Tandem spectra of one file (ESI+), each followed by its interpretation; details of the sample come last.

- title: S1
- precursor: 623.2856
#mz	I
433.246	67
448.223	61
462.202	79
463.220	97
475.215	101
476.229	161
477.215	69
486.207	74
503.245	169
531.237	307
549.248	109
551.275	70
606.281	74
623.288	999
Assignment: Ion formula probably C36H39N4O6+. A better scan would help confirm this. Eluted at 606 s.
Annotated peaks: 463.220 C27H31N2O5+ (loss of C9H8N2O) | 486.207 C33H28NO3+ (loss of C3H11N3O3) | 531.237 C33H31N4O3+ (loss of C3H8O3) | 549.248 C33H33N4O4+ (loss of C3H6O2) | 623.288 C36H39N4O6+ precursor
Chance of each structure for C36H38N4O6 [M+H]+: COC(=O)CCC1=C(C)c2cc3[nH]c(cc4[nH]c(cc5nc(cc1n2)C(CCC(=O)OC)=C5C)c(C1CO1)c4C)c(C1CO1)c3C 0.09 | COC(=O)CCc1c(C)c2cc3nc(cc4nc(cc5[nH]c(cc1[nH]2)c(CCC(=O)OC)c5C)C(CC=O)=C4C)C(CC=O)=C3C 0.08 | other 0.83

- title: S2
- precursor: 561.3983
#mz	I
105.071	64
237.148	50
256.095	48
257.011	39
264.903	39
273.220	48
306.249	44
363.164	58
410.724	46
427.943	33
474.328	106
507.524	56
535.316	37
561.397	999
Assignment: Ion formula probably C28H58NaO9+. This ion alone may not settle the call. Eluted at 510 s.

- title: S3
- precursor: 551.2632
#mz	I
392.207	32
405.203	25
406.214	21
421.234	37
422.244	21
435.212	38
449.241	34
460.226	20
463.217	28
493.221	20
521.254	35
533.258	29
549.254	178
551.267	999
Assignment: Neutral losses: CH2O to 521.254, C6H10O4 to 405.203. No formula scored well. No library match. Eluted at 551 s.

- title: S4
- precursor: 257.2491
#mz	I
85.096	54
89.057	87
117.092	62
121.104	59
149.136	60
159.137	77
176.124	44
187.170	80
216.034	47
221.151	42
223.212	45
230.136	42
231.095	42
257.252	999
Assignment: No formula scored well. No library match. Eluted at 609 s.

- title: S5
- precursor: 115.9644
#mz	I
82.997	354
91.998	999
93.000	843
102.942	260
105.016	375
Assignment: Likely inorganic or metal-containing ion. A better scan would help confirm this. Eluted at 674 s.

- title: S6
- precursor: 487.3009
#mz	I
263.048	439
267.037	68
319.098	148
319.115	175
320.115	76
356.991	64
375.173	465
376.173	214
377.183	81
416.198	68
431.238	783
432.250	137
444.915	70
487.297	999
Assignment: Ion formula probably C29H44O4P+. A better scan would help confirm this. Eluted at 540 s.

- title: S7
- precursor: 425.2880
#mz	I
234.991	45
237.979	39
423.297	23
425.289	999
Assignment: Ion formula probably C22H42NaO6+. This ion alone may not settle the call. Eluted at 593 s.

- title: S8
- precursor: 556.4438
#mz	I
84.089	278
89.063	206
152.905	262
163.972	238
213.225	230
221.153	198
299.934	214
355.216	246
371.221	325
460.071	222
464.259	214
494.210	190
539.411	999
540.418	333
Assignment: Neutral losses: NH3 to 539.411. No formula scored well. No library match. Eluted at 509 s.

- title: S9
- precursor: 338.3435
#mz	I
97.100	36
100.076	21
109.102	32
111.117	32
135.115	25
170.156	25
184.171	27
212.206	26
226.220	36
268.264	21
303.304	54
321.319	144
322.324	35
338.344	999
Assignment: Composition C22H44NO+; not identified further. A better scan would help confirm this. Eluted at 684 s.

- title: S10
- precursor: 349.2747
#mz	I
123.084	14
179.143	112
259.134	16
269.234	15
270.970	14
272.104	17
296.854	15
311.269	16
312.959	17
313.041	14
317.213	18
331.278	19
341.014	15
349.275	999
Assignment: Ion formula probably C22H37O3+. Eluted at 501 s.

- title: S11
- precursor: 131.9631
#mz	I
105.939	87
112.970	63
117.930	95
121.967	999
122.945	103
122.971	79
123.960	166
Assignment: Likely inorganic or metal-containing ion. A better scan would help confirm this. Eluted at 514 s.

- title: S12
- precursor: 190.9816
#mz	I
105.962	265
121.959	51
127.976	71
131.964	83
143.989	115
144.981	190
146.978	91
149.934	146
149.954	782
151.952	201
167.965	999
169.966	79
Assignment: Likely inorganic or metal-containing ion. A better scan would help confirm this. Eluted at 595 s.

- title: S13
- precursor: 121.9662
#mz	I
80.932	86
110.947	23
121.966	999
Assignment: Likely inorganic or metal-containing ion. A better scan would help confirm this. Eluted at 562 s.

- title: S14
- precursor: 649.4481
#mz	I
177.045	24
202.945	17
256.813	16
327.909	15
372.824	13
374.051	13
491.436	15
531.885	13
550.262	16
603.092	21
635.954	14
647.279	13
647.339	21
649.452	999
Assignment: Ion formula probably C32H66NaO11+. This ion alone may not settle the call. Eluted at 506 s.

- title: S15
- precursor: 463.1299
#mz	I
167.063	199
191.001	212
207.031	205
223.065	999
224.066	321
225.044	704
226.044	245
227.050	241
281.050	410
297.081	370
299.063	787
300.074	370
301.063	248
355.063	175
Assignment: No formula scored well. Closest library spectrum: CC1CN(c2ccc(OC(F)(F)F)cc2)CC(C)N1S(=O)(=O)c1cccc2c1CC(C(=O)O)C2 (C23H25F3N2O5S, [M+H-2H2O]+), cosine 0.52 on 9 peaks; too weak to name it. Eluted at 556 s.

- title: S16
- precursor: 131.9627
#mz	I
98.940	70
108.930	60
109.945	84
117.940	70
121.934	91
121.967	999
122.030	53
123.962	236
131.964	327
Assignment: Likely inorganic or metal-containing ion. Eluted at 547 s.

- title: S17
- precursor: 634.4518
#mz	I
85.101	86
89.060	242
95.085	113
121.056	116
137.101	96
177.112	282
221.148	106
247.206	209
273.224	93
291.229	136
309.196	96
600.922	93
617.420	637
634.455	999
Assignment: Tentatively Nonoxynol-9, CCCCCCCCCc1ccc(OCCOCCOCCOCCOCCOCCOCCOCCOCCO)cc1 (C33H60O10, [M+NH4]+). Eluted at 494 s.
Annotated peaks: 85.101 C6H13+ | 89.060 C4H9O2+ | 95.085 C7H11+ | 177.112 C8H17O4+ | 247.206 C17H27O+ | 291.229 C19H31O2+ | 617.420 C33H61O10+ (loss of NH3) | 634.455 C33H64NO10+ precursor
Chance of each structure for C33H60O10 [M+NH4]+: Nonoxynol-9, CCCCCCCCCc1ccc(OCCOCCOCCOCCOCCOCCOCCOCCOCCO)cc1 0.56 | other 0.44

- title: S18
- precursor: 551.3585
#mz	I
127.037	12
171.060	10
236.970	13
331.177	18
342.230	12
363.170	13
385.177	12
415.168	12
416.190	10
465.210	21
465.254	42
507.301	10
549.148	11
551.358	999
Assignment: Ion formula probably C29H52NaO8+. This ion alone may not settle the call. Eluted at 490 s.

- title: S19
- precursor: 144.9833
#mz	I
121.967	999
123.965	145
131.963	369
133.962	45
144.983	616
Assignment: Ion formula probably C5H2N2NaS+. A better scan would help confirm this. Some main peaks are unassigned, so the spectrum may be mixed. Eluted at 517 s.

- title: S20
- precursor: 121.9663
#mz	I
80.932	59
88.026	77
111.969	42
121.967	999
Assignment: Likely inorganic or metal-containing ion. A better scan would help confirm this. Eluted at 499 s.

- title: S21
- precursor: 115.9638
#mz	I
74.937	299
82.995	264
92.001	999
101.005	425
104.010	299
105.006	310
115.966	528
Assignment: Likely inorganic or metal-containing ion. A better scan would help confirm this. Eluted at 647 s.

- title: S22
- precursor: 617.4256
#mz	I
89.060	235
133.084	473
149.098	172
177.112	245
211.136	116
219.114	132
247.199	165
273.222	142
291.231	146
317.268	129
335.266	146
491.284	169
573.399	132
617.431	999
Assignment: No formula scored well. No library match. Eluted at 493 s.

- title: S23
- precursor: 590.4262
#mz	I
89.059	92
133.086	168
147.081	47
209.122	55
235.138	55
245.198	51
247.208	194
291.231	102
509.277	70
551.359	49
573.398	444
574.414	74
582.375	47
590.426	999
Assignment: [M+NH4]+ of C31H56O9, probably CCCCCCCCCc1ccc(OCCOCCOCCOCCOCCOCCOCCOCCO)cc1. Eluted at 492 s.
Annotated peaks: 147.081 C10H11O+ | 291.231 C19H31O2+ | 573.398 C31H57O9+ (loss of NH3) | 590.426 C31H60NO9+ precursor
Chance of each structure for C31H56O9 [M+NH4]+: CCCCCCCCCc1ccc(OCCOCCOCCOCCOCCOCCOCCOCCO)cc1 0.70 | other 0.30

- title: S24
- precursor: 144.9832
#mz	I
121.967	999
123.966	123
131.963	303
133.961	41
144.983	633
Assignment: Ion formula probably C5H2N2NaS+. A better scan would help confirm this. Some main peaks are unassigned, so the spectrum may be mixed. Eluted at 641 s.

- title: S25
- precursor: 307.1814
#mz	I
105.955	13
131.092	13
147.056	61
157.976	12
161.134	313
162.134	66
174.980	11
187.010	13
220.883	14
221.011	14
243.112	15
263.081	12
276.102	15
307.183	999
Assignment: Composition C20H23N2O+; not identified further. A better scan would help confirm this. Eluted at 498 s.

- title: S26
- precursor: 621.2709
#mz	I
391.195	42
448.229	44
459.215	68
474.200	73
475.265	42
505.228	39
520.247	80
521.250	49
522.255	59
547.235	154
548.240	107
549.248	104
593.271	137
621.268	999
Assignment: Neutral losses: CO to 593.271, C6H10O5 to 459.215. No formula scored well. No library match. Eluted at 561 s.

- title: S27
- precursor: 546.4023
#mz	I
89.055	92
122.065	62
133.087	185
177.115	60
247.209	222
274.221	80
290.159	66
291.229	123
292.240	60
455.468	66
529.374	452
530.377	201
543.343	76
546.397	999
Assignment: Ion formula probably C29H56NO8+. Eluted at 494 s.
Annotated peaks: 290.159 C13H24NO6+ | 291.229 C19H31O2+ | 529.374 C29H53O8+ (loss of NH3) | 546.397 C29H56NO8+ precursor
Chance of each structure for C29H52O8 [M+NH4]+: CCCCCCCCCc1ccc(OCCOCCOCCOCCOCCOCCOCCO)cc1 0.43 | other 0.57

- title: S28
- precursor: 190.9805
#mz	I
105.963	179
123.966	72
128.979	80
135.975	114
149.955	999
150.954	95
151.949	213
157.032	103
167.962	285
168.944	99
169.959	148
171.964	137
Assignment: Likely inorganic or metal-containing ion. Eluted at 513 s.

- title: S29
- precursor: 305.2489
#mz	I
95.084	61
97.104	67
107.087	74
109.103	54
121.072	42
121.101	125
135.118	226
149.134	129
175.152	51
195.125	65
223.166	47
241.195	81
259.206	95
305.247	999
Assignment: Composition C20H33O2+; not identified further. Eluted at 527 s.

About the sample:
Sample origin: Citrus sinensis
MS platform: maXis 4G
Preparation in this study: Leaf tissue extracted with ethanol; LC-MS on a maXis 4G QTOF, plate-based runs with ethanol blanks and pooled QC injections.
Strain: Valencia orange
Extract: ethanol
Material: leaf
Title: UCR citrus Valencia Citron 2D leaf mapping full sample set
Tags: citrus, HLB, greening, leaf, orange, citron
